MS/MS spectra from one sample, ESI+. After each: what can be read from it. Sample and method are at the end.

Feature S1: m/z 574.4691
strong (>30%): 97.101 [C7H13+] 125.096 273.169 [C14H25O5+] 341.305 [C21H41O3+] 539.431 [C32H59O6+ loss of H2O + NH3]
medium (5-30%): 57.070 [C4H9+] 69.070 [C5H9+] 71.086 [C5H11+] 81.070 [C6H9+] 83.086 [C6H11+] 85.101 [C6H13+] 95.086 [C7H11+] 107.086 [C8H11+] 109.101 [C8H13+] 135.080 [C9H11O+] 153.091 [C9H13O2+] 171.102 [C9H15O3+] 189.112 [C9H17O4+] 217.144 [C11H21O4+] 227.128 [C12H19O4+] 317.173 319.188
-> Tentative composition C32H64NO7+. Elutes at 6.4 min.

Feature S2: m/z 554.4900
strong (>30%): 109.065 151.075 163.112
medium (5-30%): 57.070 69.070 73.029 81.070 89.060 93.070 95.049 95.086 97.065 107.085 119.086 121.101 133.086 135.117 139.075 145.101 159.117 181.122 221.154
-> Tentative formulas, best first: C37H64NO2+ 0.32; C32H64N3O4+ 0.14. Fragments with one fitting formula: 159.117 C12H15+, 145.101 C11H13+, 119.086 C9H11+, 107.085 C8H11+, 97.065 C6H9O+, 95.086 C7H11+, 93.070 C7H9+, 89.060 C4H9O2+, 81.070 C6H9+, 73.029 C3H5O2+, 69.070 C5H9+, 57.070 C4H9+. Elutes at 6.6 min.

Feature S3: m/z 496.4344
strong (>30%): 81.070 [C6H9+] 135.117 177.128 [C12H17O+] 195.138 [C12H19O2+] 236.237 [C16H30N+]
medium (5-30%): 93.070 [C7H9+] 95.086 [C7H11+] 99.044 [C5H7O2+] 101.060 [C5H9O2+] 107.086 [C8H11+] 119.086 [C9H11+] 121.065 [C8H9O+] 121.101 133.101 149.133 [C11H17+] 159.117 [C12H15+] 224.238 [C15H30N+]
weak (<5%): 97.065 [C6H9O+] 139.075 [C8H11O2+]
-> Tentative composition C30H58NO4+. Estimated probability 0.53. Elutes at 6.6 min.

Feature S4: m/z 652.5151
strong (>30%): 74.097 111.081 [C7H11O+] 151.112 [C10H15O+] 153.091 [C9H13O2+] 167.107 [C10H15O2+] 183.102 [C10H15O3+] 209.117 [C12H17O3+] 223.133 [C13H19O3+] 267.159 [C15H23O4+] 361.238 379.247 [C22H35O5+]
medium (5-30%): 81.070 [C6H9+] 93.070 [C7H9+] 95.086 [C7H11+] 107.086 [C8H11+] 109.065 [C7H9O+] 119.086 [C9H11+] 139.075 [C8H11O2+] 149.096 [C10H13O+] 279.159 [C16H23O4+] 297.169 [C16H25O5+] 343.228 [C22H31O3+]
-> Tentative composition C38H70NO7+. Estimated probability 0.72. Elutes at 6.6 min.

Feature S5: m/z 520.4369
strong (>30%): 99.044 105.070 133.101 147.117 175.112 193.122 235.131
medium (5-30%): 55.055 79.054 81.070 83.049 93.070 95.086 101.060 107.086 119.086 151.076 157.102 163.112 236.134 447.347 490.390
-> Fragments with one fitting formula: 163.112 C11H15O+, 157.102 C12H13+, 147.117 C11H15+, 119.086 C9H11+, 107.086 C8H11+, 105.070 C8H9+, 101.060 C5H9O2+, 95.086 C7H11+, 93.070 C7H9+, 83.049 C5H7O+, 81.070 C6H9+, 79.054 C6H7+, 55.055 C4H7+. Elutes at 6.5 min.

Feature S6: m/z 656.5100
strong (>30%): 81.070 [C6H9+] 93.070 [C7H9+] 95.049 [C6H7O+] 95.086 [C7H11+] 99.044 [C5H7O2+] 107.086 [C8H11+] 109.065 [C7H9O+] 109.101 [C8H13+] 111.080 [C7H11O+] 119.086 [C9H11+] 121.101 125.096 137.096 [C9H13O+] 149.096 [C10H13O+] 151.112 [C10H15O+] 167.107 [C10H15O2+] 183.102 [C10H15O3+] 291.159 [C17H23O4+] 309.169 [C17H25O5+] 377.304 [C24H41O3+] 401.231 414.302
-> The ion is C37H70NO8+. Estimated probability 0.97. Elutes at 6.4 min.

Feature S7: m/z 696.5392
strong (>30%): 81.070 [C6H9+] 93.070 [C7H9+] 95.086 [C7H11+] 99.044 [C5H7O2+] 107.086 [C8H11+] 109.065 [C7H9O+] 133.101 137.096 [C9H13O+] 149.096 [C10H13O+] 151.112 [C10H15O+] 165.091 [C10H13O2+] 167.107 [C10H15O2+] 183.102 [C10H15O3+] 359.223 [C22H31O4+] 377.233 [C22H33O5+]
medium (5-30%): 111.080 [C7H11O+] 119.086 [C9H11+] 121.101 123.081 125.060 [C7H9O2+] 153.091 [C9H13O2+] 295.154 [C16H23O5+]
-> Tentative composition C40H74NO8+. A better scan would help confirm this. Estimated probability 0.64. Elutes at 6.4 min.

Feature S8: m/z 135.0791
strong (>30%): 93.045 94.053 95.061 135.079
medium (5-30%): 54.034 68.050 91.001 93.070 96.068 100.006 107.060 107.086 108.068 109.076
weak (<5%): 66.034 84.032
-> Mass differences fit HCN to 108.068. Fragments with one fitting formula: 107.086 C8H11+, 107.060 C6H7N2+, 95.061 C5H7N2+, 93.070 C7H9+, 93.045 C5H5N2+, 68.050 C4H6N+. Elutes at 6.5 min.

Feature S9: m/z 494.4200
strong (>30%): 99.044 [C5H7O2+] 105.070 [C8H9+] 133.101 147.117 [C11H15+] 175.112 [C12H15O+] 193.122 [C12H17O2+]
medium (5-30%): 55.055 [C4H7+] 71.049 [C4H7O+] 79.054 [C6H7+] 83.049 [C5H7O+] 93.070 [C7H9+] 101.060 [C5H9O2+] 119.086 [C9H11+] 142.078 157.101 [C12H13+]
weak (<5%): 91.054 [C7H7+] 119.049 [C8H7O+]
-> C30H56NO4+; most likely C30H52O4 as [M+NH4]+. No structure assigned. Estimated probability 0.81. Elutes at 6.5 min.

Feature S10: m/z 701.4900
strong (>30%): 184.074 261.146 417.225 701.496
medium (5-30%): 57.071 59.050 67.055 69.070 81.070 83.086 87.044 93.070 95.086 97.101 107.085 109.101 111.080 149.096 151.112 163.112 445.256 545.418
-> Fragments with one fitting formula: 149.096 C10H13O+, 109.101 C8H13+, 107.085 C8H11+, 97.101 C7H13+, 95.086 C7H11+, 93.070 C7H9+, 87.044 C4H7O2+, 83.086 C6H11+, 81.070 C6H9+, 69.070 C5H9+, 67.055 C5H7+, 59.050 C3H7O+, 57.071 C4H9+. Elutes at 6.4 min.

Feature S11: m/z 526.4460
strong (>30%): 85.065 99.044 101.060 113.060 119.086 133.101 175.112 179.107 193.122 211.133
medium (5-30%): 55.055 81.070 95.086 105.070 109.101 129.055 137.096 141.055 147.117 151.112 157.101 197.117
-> Tentative formulas, best first: C31H60NO5+ 0.88. Assuming C31H60NO5+: main product ions: 211.133 C12H19O3+, 197.117 C11H17O3+, 193.122 C12H17O2+, 179.107 C11H15O2+, 175.112 C12H15O+, 157.101 C12H13+, 151.112 C10H15O+, 147.117 C11H15+, 141.055 C7H9O3+, 137.096 C9H13O+, 129.055 C6H9O3+, 119.086 C9H11+, 113.060 C6H9O2+, 109.101 C8H13+, 105.070 C8H9+, 101.060 C5H9O2+, 99.044 C5H7O2+, 95.086 C7H11+, 85.065 C5H9O+, 81.070 C6H9+, 55.055 C4H7+. Elutes at 6.5 min.

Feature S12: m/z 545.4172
strong (>30%): 233.115 [C12H18NaO3+] 261.146 [C14H22NaO3+] 545.417 [precursor]
medium (5-30%): 511.433
weak (<5%): 95.086 [C7H11+] 125.096
-> Tentative composition C32H58NaO5+. A better scan would help confirm this. Estimated probability 0.67. Elutes at 6.6 min.

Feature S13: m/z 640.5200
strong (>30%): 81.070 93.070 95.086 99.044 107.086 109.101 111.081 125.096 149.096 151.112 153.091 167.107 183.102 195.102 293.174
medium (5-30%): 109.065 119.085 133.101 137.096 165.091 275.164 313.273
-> Fragments with one fitting formula: 119.085 C9H11+, 111.081 C7H11O+, 109.101 C8H13+, 109.065 C7H9O+, 107.086 C8H11+, 95.086 C7H11+, 93.070 C7H9+, 81.070 C6H9+. Elutes at 6.4 min.

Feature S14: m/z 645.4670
strong (>30%): 361.198 [C19H30NaO5+] 645.470 [precursor]
medium (5-30%): 57.070 [C4H9+] 95.086 [C7H11+] 97.101 [C7H13+] 227.128 [C12H19O4+] 333.167 [C17H26NaO5+] 361.236 389.230 [C21H34NaO5+]
weak (<5%): 81.070 [C6H9+] 83.086 [C6H11+] 85.102 [C6H13+] 109.101 [C8H13+] 125.096 127.112 [C8H15O+] 189.112 [C9H17O4+] 303.156 [C16H24NaO4+] 313.273 [C19H37O3+] 362.201
-> Tentative composition C37H66NaO7+. A better scan would help confirm this. Estimated probability 0.64. Elutes at 6.6 min.

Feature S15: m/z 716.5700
strong (>30%): 264.269 [C18H34N+]
medium (5-30%): 81.070 [C6H9+] 83.086 [C6H11+] 95.086 [C7H11+] 97.101 [C7H13+] 125.096 252.268 [C17H34N+] 265.273 282.279 [C18H36NO+] 518.493 [C34H64NO2+] 536.503 [C34H66NO3+]
weak (<5%): 67.055 [C5H7+] 107.086 [C8H11+] 109.101 [C8H13+]
-> Probably HexCer 34:1;O3, C40H77NO9, as [M+H]+. Estimated probability 0.72. Elutes at 6.6 min.

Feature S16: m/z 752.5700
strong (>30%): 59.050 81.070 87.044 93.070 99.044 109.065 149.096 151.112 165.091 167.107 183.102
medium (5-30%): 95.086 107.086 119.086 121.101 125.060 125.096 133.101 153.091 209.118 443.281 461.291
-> Fragments with one fitting formula: 119.086 C9H11+, 107.086 C8H11+, 95.086 C7H11+, 93.070 C7H9+, 87.044 C4H7O2+, 81.070 C6H9+, 59.050 C3H7O+. Elutes at 6.5 min.

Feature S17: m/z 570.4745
strong (>30%): 81.070 [C6H9+] 95.086 [C7H11+] 109.065 [C7H9O+] 109.101 [C8H13+] 111.081 [C7H11O+] 127.075 [C7H11O2+] 167.107 [C10H15O2+] 191.106 [C12H15O2+] 209.117 [C12H17O3+]
medium (5-30%): 85.065 [C5H9O+] 93.070 [C7H9+] 97.101 [C7H13+] 101.060 [C5H9O2+] 107.086 [C8H11+] 119.086 [C9H11+] 121.101 125.096 149.096 [C10H13O+] 151.112 [C10H15O+] 163.112 [C11H15O+] 251.164 [C15H23O3+] 535.438 [C33H59O5+ loss of H2O + NH3]
-> C33H64NO6+; most likely C33H60O6 as [M+NH4]+. No structure assigned. This ion alone may not settle the call. Estimated probability 0.84. Elutes at 6.5 min.

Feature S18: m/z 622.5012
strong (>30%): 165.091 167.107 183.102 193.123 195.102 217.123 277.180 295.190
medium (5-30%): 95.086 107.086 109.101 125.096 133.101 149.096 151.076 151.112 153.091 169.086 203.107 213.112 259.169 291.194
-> Tentative formulas, best first: C37H68NO6+ 0.31. Fragments with one fitting formula: 149.096 C10H13O+, 109.101 C8H13+, 107.086 C8H11+, 95.086 C7H11+. Elutes at 6.5 min.

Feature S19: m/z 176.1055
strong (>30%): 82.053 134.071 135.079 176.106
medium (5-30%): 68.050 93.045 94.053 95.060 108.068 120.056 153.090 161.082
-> Fragments with one fitting formula: 134.071 C7H8N3+, 68.050 C4H6N+. Elutes at 6.5 min.

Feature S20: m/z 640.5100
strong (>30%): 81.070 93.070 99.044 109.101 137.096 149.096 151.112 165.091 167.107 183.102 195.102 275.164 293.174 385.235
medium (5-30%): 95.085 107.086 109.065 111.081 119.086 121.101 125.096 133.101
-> Fragments with one fitting formula: 119.086 C9H11+, 111.081 C7H11O+, 109.101 C8H13+, 107.086 C8H11+, 95.085 C7H11+, 93.070 C7H9+, 81.070 C6H9+. Elutes at 6.6 min.

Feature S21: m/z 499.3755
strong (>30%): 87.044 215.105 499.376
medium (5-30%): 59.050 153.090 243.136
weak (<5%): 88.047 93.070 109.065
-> Tentative formulas, best first: C30H52NaO4+ 0.08. Fragments with one fitting formula: 93.070 C7H9+, 87.044 C4H7O2+, 59.050 C3H7O+. Elutes at 6.5 min.

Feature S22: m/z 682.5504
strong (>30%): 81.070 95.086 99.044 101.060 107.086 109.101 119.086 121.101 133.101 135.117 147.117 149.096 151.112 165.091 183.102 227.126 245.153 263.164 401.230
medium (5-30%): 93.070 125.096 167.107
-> Fragments with one fitting formula: 151.112 C10H15O+, 149.096 C10H13O+, 147.117 C11H15+, 119.086 C9H11+, 109.101 C8H13+, 107.086 C8H11+, 95.086 C7H11+, 93.070 C7H9+, 81.070 C6H9+. Elutes at 6.5 min.

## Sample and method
Organism or sample type: Homo sapiens
Acquired on: Q Exactive
Sample: material: feces; method: C18 positive ESI, Q Exactive; extract: ethanol-water (9:1); clinical group: healthy
Data set: Amerindians UrbanizationGradient
Keywords: feces, urine, skin, urban
